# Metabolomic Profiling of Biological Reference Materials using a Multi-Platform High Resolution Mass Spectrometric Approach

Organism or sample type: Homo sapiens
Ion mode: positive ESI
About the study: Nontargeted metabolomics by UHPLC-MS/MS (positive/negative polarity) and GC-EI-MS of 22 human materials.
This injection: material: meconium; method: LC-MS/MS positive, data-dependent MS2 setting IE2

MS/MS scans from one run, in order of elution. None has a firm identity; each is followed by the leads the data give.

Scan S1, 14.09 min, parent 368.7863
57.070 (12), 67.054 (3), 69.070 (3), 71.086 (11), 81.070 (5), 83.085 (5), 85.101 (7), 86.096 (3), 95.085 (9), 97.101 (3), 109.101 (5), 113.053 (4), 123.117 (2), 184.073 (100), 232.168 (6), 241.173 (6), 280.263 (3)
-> Small ions: 95.085 C7H11+, 71.086 C5H11+, 57.070 C4H9+. No formula scored well. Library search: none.

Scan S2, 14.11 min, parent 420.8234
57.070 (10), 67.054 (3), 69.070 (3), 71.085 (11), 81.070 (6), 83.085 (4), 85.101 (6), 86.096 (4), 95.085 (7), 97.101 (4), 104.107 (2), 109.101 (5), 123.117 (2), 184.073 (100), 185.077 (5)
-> Small ions: 95.085 C7H11+, 71.085 C5H11+, 57.070 C4H9+. No formula scored well. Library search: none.

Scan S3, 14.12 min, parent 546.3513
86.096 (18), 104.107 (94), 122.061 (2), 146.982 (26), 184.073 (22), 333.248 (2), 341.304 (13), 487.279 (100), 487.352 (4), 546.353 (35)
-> Neutral losses: C3H9N to 487.279. Fragment formulas: 487.279 C23H45NaO7P+, 146.982 C2H5NaO4P+, 104.107 C5H14NO+, 86.096 C5H12N+. C26H54NNaO7P+; most likely C26H54NO7P as [M+Na]+. No structure assigned. (p = 0.96)

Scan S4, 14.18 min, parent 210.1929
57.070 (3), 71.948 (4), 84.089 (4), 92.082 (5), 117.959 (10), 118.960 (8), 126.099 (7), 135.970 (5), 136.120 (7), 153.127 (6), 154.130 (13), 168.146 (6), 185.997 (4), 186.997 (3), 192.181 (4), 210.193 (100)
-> Neutral losses: C3H6 to 168.146, C4H8 to 154.130. Tentative composition C14H25O+. The selected precursor is its M+1 isotope peak.

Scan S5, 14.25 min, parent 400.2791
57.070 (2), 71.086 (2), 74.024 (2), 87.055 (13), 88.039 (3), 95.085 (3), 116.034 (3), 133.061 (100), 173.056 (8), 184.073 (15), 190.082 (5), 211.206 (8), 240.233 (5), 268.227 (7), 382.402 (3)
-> Fragment formulas: 211.206 C14H27O+, 133.061 C4H9N2O3+, 87.055 C3H7N2O+. Tentatively CCCCCCCCCCCCCC(=O)NCC(=O)NC(CC(N)=O)C(=O)O or a related isomer (C20H37N3O5, [M+H]+). Likely class: Carboxylic acids and derivatives. (p = 0.67).
Candidates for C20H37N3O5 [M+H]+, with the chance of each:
  CCCCCCCCCCCCCC(=O)NCC(=O)NC(CC(N)=O)C(=O)O, p=67%
  other, p=33%

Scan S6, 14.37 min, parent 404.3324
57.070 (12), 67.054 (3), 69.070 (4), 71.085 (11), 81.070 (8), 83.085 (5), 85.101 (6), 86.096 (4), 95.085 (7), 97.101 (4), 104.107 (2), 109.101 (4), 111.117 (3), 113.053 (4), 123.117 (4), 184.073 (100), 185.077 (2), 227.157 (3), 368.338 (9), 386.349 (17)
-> Small ions: 81.070 C6H9+, 71.085 C5H11+, 57.070 C4H9+. No formula scored well. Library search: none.

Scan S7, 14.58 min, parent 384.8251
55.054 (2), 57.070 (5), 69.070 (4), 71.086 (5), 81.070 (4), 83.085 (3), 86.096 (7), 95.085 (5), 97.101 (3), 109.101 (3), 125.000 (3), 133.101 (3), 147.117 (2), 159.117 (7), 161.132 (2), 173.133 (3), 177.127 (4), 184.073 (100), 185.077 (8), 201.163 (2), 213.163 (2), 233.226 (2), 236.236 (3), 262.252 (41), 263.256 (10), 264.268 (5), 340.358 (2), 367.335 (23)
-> Small ions: 159.117 C12H15+, 95.085 C7H11+, 86.096 C5H12N+. No formula scored well. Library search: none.

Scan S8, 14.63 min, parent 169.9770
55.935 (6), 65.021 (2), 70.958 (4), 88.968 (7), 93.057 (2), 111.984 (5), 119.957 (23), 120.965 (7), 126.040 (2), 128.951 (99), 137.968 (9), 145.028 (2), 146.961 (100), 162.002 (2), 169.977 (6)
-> Reads as inorganic or metal-containing ion. (p = 0.80)
